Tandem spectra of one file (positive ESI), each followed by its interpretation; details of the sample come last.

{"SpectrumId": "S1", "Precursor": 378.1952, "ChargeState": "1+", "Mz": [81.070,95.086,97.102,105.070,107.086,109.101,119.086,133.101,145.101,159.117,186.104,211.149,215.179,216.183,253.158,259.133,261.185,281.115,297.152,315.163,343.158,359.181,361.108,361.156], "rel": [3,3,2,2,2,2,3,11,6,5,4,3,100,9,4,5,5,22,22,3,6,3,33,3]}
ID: Fragments with one fitting formula: 159.117 C12H15+, 145.101 C11H13+, 133.101 C10H13+. It comes off at 3.6 min.

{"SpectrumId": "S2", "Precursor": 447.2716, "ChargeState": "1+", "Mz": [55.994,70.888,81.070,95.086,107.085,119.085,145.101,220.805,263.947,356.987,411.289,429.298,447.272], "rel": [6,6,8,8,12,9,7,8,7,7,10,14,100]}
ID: Best ion formula, uncertain: C24H40NaO6+. This scan alone may not settle the call. It comes off at 3.7 min.

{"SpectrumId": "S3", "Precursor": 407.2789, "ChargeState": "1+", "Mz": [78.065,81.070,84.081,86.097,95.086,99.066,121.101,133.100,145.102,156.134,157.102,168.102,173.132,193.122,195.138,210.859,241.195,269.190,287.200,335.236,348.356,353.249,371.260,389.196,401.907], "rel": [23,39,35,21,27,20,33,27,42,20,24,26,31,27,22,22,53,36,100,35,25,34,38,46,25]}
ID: Fragments with one fitting formula: 173.132 C13H17+, 168.102 C9H14NO2+, 157.102 C12H13+, 121.101 C9H13+, 86.097 C5H12N+, 81.070 C6H9+. Commonly read as 86.097 (leucine or isoleucine immonium), though other structures fit. It comes off at 3.5 min.

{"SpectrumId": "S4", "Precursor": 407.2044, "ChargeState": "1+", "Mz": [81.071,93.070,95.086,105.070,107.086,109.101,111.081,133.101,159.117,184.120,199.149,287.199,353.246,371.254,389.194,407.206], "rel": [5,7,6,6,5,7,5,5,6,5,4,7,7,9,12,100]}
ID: Best ion formula, uncertain: C20H32NaO7+. (p = 0.55). It comes off at 3.7 min.
Fragment ions: m/z 81.071 C6H9+; m/z 93.070 C7H9+; m/z 95.086 C7H11+; m/z 105.070 C8H9+; m/z 107.086 C8H11+; m/z 109.101 C8H13+; m/z 111.081 C7H11O+; m/z 133.101 C10H13+; m/z 159.117 C12H15+; m/z 199.149 C15H19+; m/z 287.199 C17H28NaO2+; m/z 389.194 C20H30NaO6+ (H2O lost); m/z 407.206 C20H32NaO7+ precursor

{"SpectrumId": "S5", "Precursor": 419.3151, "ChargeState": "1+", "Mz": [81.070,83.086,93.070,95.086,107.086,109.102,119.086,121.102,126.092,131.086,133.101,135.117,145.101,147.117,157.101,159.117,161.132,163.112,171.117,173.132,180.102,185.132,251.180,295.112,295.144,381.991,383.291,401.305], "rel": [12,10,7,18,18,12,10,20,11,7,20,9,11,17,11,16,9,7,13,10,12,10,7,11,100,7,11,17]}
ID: The ion is C26H43O4+. This scan alone may not settle the call. (p = 0.93). It comes off at 3.9 min.
Fragment ions: m/z 81.070 C6H9+; m/z 83.086 C6H11+; m/z 93.070 C7H9+; m/z 95.086 C7H11+; m/z 107.086 C8H11+; m/z 109.102 C8H13+; m/z 119.086 C9H11+; m/z 121.102 C9H13+; m/z 131.086 C10H11+; m/z 133.101 C10H13+; m/z 135.117 C10H15+; m/z 145.101 C11H13+; m/z 147.117 C11H15+; m/z 157.101 C12H13+; m/z 159.117 C12H15+; m/z 161.132 C12H17+; m/z 163.112 C11H15O+; m/z 171.117 C13H15+; m/z 173.132 C13H17+; m/z 185.132 C14H17+; m/z 401.305 C26H41O3+ (H2O lost)

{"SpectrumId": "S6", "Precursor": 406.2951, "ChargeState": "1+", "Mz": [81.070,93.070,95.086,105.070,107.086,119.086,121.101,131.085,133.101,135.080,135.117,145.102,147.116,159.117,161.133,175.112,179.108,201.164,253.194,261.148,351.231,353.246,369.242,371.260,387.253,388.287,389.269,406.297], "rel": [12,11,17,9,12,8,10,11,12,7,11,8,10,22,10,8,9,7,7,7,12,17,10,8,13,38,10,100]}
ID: Best ion formula, uncertain: C24H40NO4+. (p = 0.78). It comes off at 3.9 min.
Fragment ions: m/z 81.070 C6H9+; m/z 93.070 C7H9+; m/z 95.086 C7H11+; m/z 105.070 C8H9+; m/z 107.086 C8H11+; m/z 119.086 C9H11+; m/z 121.101 C9H13+; m/z 131.085 C10H11+; m/z 133.101 C10H13+; m/z 135.080 C9H11O+; m/z 135.117 C10H15+; m/z 145.102 C11H13+; m/z 147.116 C11H15+; m/z 159.117 C12H15+; m/z 161.133 C12H17+; m/z 175.112 C12H15O+; m/z 201.164 C15H21+; m/z 371.260 C24H35O3+ (H2O + NH3 lost); m/z 389.269 C24H37O4+ (NH3 lost); m/z 406.297 C24H40NO4+ precursor

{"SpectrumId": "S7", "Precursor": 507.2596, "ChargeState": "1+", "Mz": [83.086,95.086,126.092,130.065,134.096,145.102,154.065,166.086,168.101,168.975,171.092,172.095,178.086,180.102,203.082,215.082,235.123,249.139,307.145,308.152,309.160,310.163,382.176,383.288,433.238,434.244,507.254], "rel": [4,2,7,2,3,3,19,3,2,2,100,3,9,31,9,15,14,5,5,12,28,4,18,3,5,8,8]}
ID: Best ion formula, uncertain: C28H35N4O5+. (p = 0.54). It comes off at 4.0 min.
Fragment ions: m/z 83.086 C6H11+; m/z 126.092 C7H12NO+; m/z 154.065 C11H8N+; m/z 171.092 C11H11N2+; m/z 178.086 C10H12NO2+; m/z 180.102 C10H14NO2+; m/z 203.082 C11H11N2O2+; m/z 215.082 C12H11N2O2+; m/z 235.123 C16H15N2+; m/z 249.139 C17H17N2+; m/z 307.145 C19H19N2O2+; m/z 308.152 C19H20N2O2+•; m/z 309.160 C19H21N2O2+; m/z 382.176 C21H24N3O4+; m/z 434.244 C26H32N3O3+ (C2H3NO2 lost)

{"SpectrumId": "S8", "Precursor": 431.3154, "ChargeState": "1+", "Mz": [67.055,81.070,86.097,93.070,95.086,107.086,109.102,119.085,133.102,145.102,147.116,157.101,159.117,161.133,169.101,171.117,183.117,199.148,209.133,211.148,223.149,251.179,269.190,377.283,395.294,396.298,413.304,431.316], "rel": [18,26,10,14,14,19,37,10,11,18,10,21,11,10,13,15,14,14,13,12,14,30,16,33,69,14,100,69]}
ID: The ion is C27H43O4+. Likely class: Steroids and steroid derivatives. (p = 1.00). It comes off at 3.4 min.
Fragment ions: m/z 67.055 C5H7+; m/z 81.070 C6H9+; m/z 93.070 C7H9+; m/z 95.086 C7H11+; m/z 107.086 C8H11+; m/z 109.102 C8H13+; m/z 119.085 C9H11+; m/z 133.102 C10H13+; m/z 145.102 C11H13+; m/z 147.116 C11H15+; m/z 157.101 C12H13+; m/z 159.117 C12H15+; m/z 161.133 C12H17+; m/z 169.101 C13H13+; m/z 171.117 C13H15+; m/z 183.117 C14H15+; m/z 199.148 C15H19+; m/z 209.133 C16H17+; m/z 211.148 C16H19+; m/z 223.149 C17H19+; m/z 269.190 C19H25O+; m/z 377.283 C27H37O+ (3 H2O lost); m/z 395.294 C27H39O2+ (2 H2O lost); m/z 431.316 C27H43O4+ precursor

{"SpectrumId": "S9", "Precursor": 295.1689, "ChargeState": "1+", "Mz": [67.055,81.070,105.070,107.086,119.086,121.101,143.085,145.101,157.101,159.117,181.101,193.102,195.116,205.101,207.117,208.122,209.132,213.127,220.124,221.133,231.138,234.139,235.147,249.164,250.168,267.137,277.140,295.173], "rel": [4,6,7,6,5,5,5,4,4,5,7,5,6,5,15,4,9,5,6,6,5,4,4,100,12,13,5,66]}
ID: Ranked ion formulas (unconfirmed): C20H23O2+ 0.89. Under C20H23O2+: peaks explained: 249.164 C19H21+, 231.138 C15H19O2+, 221.133 C17H17+, 213.127 C15H17O+, 209.132 C16H17+, 207.117 C16H15+, 205.101 C16H13+, 195.116 C15H15+, 193.102 C15H13+, 181.101 C14H13+, 159.117 C12H15+, 143.085 C11H11+, 121.101 C9H13+, 119.086 C9H11+, 107.086 C8H11+, 105.070 C8H9+, 81.070 C6H9+. Mass differences fit C2H4 to 267.137, CH2O2 to 249.164. It comes off at 3.5 min.

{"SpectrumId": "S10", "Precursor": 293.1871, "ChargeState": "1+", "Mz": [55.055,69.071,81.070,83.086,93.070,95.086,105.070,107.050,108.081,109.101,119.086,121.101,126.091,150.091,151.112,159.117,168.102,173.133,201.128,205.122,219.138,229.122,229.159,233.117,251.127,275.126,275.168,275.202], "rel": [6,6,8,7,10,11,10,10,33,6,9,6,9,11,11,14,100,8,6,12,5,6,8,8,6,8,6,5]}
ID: Best ion formula, uncertain: C19H26NaO+. Another ion of the same compound would help confirm this. Some main peaks are unassigned, so the spectrum may be mixed. It comes off at 3.7 min.

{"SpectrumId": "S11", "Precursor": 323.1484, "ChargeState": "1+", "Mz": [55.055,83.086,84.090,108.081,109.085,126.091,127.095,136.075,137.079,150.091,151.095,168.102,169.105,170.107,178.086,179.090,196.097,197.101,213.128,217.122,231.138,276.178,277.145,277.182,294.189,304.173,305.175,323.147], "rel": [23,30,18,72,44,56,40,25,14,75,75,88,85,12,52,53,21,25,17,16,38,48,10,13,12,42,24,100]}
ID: Fragments with one fitting formula: 150.091 C9H12NO+, 136.075 C8H10NO+, 126.091 C7H12NO+, 108.081 C7H10N+. Commonly read as 136.075 (tyrosine immonium), though other structures fit. It comes off at 3.6 min.

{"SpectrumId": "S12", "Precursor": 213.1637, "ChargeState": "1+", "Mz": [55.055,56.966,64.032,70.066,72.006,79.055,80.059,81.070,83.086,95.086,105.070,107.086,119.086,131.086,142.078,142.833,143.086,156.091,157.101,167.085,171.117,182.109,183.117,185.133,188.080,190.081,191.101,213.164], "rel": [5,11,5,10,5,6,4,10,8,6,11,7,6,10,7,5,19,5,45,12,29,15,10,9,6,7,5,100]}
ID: Mass differences fit C2H4 to 185.133, C3H6 to 171.117, C4H8 to 157.101. Fragments with one fitting formula: 171.117 C13H15+, 157.101 C12H13+, 143.086 C11H11+, 131.086 C10H11+, 119.086 C9H11+, 107.086 C8H11+, 105.070 C8H9+, 83.086 C6H11+, 81.070 C6H9+, 79.055 C6H7+. It comes off at 3.9 min.

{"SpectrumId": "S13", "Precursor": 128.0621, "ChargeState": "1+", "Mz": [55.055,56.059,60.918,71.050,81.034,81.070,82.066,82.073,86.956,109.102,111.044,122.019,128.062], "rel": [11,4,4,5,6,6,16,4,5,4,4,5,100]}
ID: No annotation. It comes off at 3.6 min.

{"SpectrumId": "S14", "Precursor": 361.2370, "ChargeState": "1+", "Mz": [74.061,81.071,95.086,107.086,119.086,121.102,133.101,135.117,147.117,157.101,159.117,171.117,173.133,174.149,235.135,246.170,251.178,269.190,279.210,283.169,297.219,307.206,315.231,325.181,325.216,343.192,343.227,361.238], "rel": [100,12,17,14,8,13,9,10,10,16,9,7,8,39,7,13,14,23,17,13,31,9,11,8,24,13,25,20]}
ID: Best ion formula, uncertain: C22H33O4+. It comes off at 3.9 min.

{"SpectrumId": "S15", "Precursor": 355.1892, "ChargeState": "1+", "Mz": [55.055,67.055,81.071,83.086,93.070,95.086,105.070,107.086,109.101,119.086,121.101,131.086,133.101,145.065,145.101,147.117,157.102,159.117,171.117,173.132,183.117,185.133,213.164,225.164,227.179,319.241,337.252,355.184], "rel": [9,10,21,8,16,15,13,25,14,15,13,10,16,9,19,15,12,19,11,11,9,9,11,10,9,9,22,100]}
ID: Fragments with one fitting formula: 171.117 C13H15+, 159.117 C12H15+, 157.102 C12H13+, 147.117 C11H15+, 145.101 C11H13+, 131.086 C10H11+, 121.101 C9H13+, 119.086 C9H11+, 109.101 C8H13+, 107.086 C8H11+, 105.070 C8H9+, 95.086 C7H11+, 93.070 C7H9+. It comes off at 4.0 min.

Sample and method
Species: Rattus norvegicus
Instrument: Q Exactive
Study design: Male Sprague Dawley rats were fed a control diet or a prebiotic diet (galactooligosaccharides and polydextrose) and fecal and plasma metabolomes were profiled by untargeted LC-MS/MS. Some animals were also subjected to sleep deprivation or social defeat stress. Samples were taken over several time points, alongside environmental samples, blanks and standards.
This injection: strain: Sprague Dawley; method: C18 reverse phase, positive mode, Q Exactive; treatment: prebiotic diet (GOS and polydextrose); time: time point 2; material: feces; latitude and longitude as deposited: 42.06 N, 87.67 W; extract: methanol-water methanol-water (1:1)
Dataset: ONR Primary - Stool and Plasma
Repository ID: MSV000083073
